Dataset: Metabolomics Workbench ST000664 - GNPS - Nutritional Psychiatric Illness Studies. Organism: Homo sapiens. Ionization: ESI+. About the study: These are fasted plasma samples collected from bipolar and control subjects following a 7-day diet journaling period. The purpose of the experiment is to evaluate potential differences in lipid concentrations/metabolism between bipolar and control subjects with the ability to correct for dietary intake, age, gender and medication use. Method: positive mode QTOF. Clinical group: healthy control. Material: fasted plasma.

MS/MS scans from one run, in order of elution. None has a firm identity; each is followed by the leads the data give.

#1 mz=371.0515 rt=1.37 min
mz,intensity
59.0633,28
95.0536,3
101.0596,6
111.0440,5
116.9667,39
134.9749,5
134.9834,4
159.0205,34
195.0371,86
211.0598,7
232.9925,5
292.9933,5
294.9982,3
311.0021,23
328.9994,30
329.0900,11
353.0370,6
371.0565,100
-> Reads as metal adduct ion. A better scan would help confirm this. (p = 0.73)

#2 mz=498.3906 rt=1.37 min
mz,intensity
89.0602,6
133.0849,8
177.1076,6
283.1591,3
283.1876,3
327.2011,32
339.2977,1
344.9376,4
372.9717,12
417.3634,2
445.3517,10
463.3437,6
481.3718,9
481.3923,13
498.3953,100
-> Ion formula probably C32H52NO3+.

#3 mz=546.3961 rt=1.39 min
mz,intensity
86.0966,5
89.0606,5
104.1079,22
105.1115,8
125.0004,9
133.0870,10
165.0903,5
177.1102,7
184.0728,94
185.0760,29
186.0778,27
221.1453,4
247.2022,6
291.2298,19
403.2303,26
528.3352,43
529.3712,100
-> Precursor loses NH3 to 529.3712. Small ions: 104.1079 C5H14NO+. Often a marker: 104.1079 (choline); isomers are possible.
